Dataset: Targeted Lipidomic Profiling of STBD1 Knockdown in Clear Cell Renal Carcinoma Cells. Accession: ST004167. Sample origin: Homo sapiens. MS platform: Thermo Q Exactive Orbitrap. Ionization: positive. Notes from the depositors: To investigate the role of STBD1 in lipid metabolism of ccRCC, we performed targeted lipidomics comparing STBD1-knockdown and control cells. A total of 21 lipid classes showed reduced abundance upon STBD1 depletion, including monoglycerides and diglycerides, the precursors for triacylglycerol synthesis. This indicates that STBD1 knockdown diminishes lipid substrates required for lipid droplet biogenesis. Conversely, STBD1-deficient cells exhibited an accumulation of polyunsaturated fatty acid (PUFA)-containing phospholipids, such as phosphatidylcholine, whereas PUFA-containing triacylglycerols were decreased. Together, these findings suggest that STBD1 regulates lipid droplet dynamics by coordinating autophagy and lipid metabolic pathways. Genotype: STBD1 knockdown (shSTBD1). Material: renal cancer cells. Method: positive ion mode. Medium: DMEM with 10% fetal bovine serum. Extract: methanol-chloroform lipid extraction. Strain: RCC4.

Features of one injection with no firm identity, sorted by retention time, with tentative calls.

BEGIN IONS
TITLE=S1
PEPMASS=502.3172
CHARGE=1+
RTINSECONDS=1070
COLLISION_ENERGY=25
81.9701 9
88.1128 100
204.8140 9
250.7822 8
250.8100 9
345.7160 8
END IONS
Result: Candidate ion formulas, none certain: C29H44NO6+ (score 0.20, explains 41%). By mass alone: 88.1128 C5H14N+.

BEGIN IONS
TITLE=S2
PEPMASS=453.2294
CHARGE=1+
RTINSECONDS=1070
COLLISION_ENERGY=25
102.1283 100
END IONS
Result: By mass alone: 102.1283 C6H16N+.

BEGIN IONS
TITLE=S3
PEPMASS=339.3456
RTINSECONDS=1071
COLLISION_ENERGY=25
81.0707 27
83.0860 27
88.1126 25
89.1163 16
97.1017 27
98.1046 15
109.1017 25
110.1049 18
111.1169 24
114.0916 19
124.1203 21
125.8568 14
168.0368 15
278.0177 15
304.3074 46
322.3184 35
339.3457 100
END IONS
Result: Ion formula C22H44NO+; adduct and structure open. The selected precursor is its M+1 isotope peak.

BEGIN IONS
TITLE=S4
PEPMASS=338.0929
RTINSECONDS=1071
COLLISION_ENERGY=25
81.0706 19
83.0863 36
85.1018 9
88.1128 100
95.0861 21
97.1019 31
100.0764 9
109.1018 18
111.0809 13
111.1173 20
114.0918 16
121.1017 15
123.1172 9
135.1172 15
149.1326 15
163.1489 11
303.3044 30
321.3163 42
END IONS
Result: By mass alone: 135.1172 C10H15+, 123.1172 C9H15+, 121.1017 C9H13+, 114.0918 C6H12NO+, 111.1173 C8H15+, 111.0809 C7H11O+, 109.1018 C8H13+, 100.0764 C5H10NO+, 97.1019 C7H13+, 95.0861 C7H11+, 88.1128 C5H14N+, 85.1018 C6H13+, 83.0863 C6H11+, 81.0706 C6H9+. The spectrum may be mixed.

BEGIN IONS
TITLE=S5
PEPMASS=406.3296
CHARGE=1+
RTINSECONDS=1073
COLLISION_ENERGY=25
97.4819 30
360.3246 100 C22H43NNaO+ (CH2O2 lost)
406.3313 97 C23H45NNaO3+ precursor
END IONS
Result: Tentative composition C23H45NNaO3+. A better scan would help confirm this.

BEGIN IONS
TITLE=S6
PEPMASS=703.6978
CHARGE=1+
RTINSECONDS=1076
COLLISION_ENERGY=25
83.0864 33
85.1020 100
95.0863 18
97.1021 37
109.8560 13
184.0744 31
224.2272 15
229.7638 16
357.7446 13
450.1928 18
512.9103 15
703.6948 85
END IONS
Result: Candidate ion formulas, none certain: C47H91O3+ (score 0.68, explains 47%). If right, neutral C47H90O3, [M+H]+. Assuming C47H91O3+: assigned ions: 97.1021 C7H13+, 95.0863 C7H11+, 85.1020 C6H13+, 83.0864 C6H11+.

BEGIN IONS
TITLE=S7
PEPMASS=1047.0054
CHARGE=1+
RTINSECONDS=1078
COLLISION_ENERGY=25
81.0707 31 C6H9+
83.0864 29 C6H11+
85.1019 30 C6H13+
95.0860 43 C7H11+
97.1018 27 C7H13+
109.1017 35 C8H13+
111.1171 19 C8H15+
633.5830 54 C41H77O4+
635.6015 31 C41H79O4+
661.6137 100
663.6298 76 C43H83O4+
689.6442 30
691.6557 23
717.6719 21
719.6866 17
745.7069 36
747.7240 24 C49H95O4+
773.7393 91 C51H97O4+
END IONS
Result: Ion formula C67H132NO6+; adduct and structure open. Likely class: Glycerolipids.

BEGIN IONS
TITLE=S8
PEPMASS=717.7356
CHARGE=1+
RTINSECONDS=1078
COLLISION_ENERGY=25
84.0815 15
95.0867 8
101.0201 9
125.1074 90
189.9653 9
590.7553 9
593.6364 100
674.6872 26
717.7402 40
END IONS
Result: By mass alone: 125.1074 C7H13N2+, 84.0815 C5H10N+.

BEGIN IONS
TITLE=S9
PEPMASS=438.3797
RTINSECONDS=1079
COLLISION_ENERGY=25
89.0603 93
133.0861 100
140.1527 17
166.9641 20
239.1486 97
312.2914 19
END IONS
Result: Tentative composition C23H52NO6+. A better scan would help confirm this.
Ranked candidates for C23H48O6 [M+NH4]+: 2-[2-[2-[2-(2-tridecoxyethoxy)ethoxy]ethoxy]ethoxy]ethanol, CCCCCCCCCCCCCOCCOCCOCCOCCOCCO 15%; CCCCCCCCCC(CCC)OCCOCCOCCOCCOCCO 3%; not listed 82%

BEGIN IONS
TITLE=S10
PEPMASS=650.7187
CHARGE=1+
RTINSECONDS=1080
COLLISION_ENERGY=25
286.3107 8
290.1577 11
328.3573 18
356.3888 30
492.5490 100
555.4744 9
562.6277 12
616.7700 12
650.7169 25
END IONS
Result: Ion formula C44H92NO+; adduct and structure open. A better scan would help confirm this.

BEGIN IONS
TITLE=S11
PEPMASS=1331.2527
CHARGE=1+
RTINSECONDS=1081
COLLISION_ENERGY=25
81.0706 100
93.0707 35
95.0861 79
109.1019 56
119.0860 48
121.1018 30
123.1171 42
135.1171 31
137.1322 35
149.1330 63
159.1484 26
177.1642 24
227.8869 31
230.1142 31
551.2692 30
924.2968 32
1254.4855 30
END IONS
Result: By mass alone: 149.1330 C11H17+, 135.1171 C10H15+, 123.1171 C9H15+, 121.1018 C9H13+, 119.0860 C9H11+, 109.1019 C8H13+, 95.0861 C7H11+, 93.0707 C7H9+, 81.0706 C6H9+.

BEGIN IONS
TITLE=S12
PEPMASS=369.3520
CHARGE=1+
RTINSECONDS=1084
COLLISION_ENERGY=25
81.0707 14 C6H9+
95.0861 20 C7H11+
97.1018 7 C7H13+
109.1017 13 C8H13+
121.1017 7 C9H13+
123.1174 8 C9H15+
135.1171 20 C10H15+
147.1171 21 C11H15+
149.1327 16 C11H17+
161.1327 33 C12H17+
163.1483 9 C12H19+
175.1484 19 C13H19+
189.1642 10 C14H21+
203.1800 8 C15H23+
215.1795 10
243.2110 9
257.2271 8 C19H29+
369.3518 100 C27H45+ precursor
END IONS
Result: [M+H-2H2O]+ of C27H48O2; a weak lead is 5-beta-cholestan-3-beta,6-beta-diol, CC(C)CCCC(C)C1CCC2C3CC(O)C4CC(O)CCC4(C)C3CCC12C or something close to it. Likely class: Steroids and steroid derivatives.
Ranked candidates: Cholesterol, CC(C)CCCC(C)C1CCC2C3CC=C4CC(O)CCC4(C)C3CCC12C as [M+H-H2O]+ 30%; 5-beta-cholestan-3-beta,6-beta-diol, CC(C)CCCC(C)C1CCC2C3CC(O)C4CC(O)CCC4(C)C3CCC12C as [M+H-2H2O]+ 5%; not listed 65%

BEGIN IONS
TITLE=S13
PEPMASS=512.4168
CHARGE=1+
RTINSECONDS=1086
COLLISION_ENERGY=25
89.0603 100 C4H9O2+
107.0353 15 C3H7O4+
133.0861 85 C6H13O3+
152.8454 16
159.1711 16
159.2097 18
177.1123 43 C8H17O4+
222.9569 17
256.2632 38
283.2614 26
327.2017 47
369.7838 19
407.4851 18
END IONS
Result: Tentative composition C26H58NO8+. This spectrum alone may not be enough to confirm it.
Ranked candidates for C26H54O8 [M+NH4]+: Dodecylheptaglycol, CCCCCCCCCCCCOCCOCCOCCOCCOCCOCCOCCO 39%; not listed 61%

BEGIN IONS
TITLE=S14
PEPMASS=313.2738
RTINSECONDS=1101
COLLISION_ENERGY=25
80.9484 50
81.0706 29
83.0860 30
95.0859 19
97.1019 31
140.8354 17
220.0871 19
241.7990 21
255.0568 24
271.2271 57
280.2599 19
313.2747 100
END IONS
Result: Ion formula C19H37O3+; adduct and structure open.

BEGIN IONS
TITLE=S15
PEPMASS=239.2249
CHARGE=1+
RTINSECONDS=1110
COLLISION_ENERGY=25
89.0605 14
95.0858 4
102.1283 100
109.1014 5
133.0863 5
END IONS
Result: By mass alone: 102.1283 C6H16N+. The spectrum may be mixed.

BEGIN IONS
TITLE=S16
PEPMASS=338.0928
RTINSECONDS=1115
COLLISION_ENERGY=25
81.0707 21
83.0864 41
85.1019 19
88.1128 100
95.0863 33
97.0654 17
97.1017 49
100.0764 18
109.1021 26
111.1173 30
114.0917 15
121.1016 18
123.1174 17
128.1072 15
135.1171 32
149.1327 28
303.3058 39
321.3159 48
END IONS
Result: By mass alone: 135.1171 C10H15+, 123.1174 C9H15+, 121.1016 C9H13+, 114.0917 C6H12NO+, 111.1173 C8H15+, 109.1021 C8H13+, 100.0764 C5H10NO+, 97.1017 C7H13+, 97.0654 C6H9O+, 95.0863 C7H11+, 88.1128 C5H14N+, 85.1019 C6H13+, 83.0864 C6H11+, 81.0707 C6H9+. The spectrum may be mixed.

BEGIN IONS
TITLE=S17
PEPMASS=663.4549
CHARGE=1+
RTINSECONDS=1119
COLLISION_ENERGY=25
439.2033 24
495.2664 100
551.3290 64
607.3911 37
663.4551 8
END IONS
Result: Tentative composition C42H64O4P+. This spectrum alone may not be enough to confirm it.

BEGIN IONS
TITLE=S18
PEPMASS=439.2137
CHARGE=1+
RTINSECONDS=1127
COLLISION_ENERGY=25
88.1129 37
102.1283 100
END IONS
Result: By mass alone: 102.1283 C6H16N+, 88.1129 C5H14N+.

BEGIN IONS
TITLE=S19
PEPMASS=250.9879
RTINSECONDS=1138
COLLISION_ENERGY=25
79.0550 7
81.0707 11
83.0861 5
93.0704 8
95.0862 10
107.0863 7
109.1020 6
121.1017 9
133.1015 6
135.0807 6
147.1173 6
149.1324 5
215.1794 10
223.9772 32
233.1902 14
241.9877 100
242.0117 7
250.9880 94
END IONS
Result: Neutral losses: HCN to 223.9772. The spectrum may be mixed.

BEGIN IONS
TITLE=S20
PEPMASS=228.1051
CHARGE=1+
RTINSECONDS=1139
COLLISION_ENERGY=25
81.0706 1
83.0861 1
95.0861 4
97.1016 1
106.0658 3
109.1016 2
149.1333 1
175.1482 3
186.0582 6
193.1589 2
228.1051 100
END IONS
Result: Neutral losses: C3H6 to 186.0582. By mass alone: 149.1333 C11H17+, 109.1016 C8H13+, 106.0658 C7H8N+, 97.1016 C7H13+, 95.0861 C7H11+, 83.0861 C6H11+, 81.0706 C6H9+.

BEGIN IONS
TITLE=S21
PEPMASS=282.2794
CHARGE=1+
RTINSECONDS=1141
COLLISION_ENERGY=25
80.9486 43
83.0864 10 C6H11+
95.0858 14 C7H11+
100.0762 9 C5H10NO+
109.1015 11 C8H13+
121.1016 14 C9H13+
201.2042 10
237.2868 9
241.9874 11
247.2425 23 C18H31+ (H2O + NH3 lost)
265.2533 23 C18H33O+ (NH3 lost)
282.2789 100 C18H36NO+ precursor
END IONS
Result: Ion formula C18H36NO+; adduct and structure open.

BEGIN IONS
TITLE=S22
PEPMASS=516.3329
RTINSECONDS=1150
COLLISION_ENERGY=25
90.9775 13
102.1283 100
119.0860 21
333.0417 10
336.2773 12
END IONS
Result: Candidate ion formulas, none certain: C30H46NO6+ (score 0.75, explains 73%). Assuming C30H46NO6+: main product ions: 336.2773 C17H38NO5+, 119.0860 C9H11+, 102.1283 C6H16N+.

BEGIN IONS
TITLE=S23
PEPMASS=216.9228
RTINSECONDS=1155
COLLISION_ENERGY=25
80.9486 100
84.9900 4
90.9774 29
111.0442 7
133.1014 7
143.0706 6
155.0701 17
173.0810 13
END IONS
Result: Probably not a sample metabolite as such: salt cluster ion, C2H2O4ClNa4+.

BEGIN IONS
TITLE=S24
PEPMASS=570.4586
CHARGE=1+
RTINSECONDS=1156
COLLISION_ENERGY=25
89.0603 100 C4H9O2+
108.0282 11
133.0862 83 C6H13O3+
176.9425 10
177.1125 25 C8H17O4+
271.7629 12
363.2757 10
371.2265 32
407.0713 11
420.1021 12
448.2828 11
503.9963 13
END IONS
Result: Tentative composition C29H64NO9+. This spectrum alone may not be enough to confirm it.

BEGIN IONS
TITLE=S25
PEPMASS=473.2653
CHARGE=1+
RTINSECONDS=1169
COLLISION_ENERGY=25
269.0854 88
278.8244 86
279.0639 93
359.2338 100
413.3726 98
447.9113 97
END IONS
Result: Tentative composition C26H37N2O6+. Much of the strong signal is not assigned to this ion.
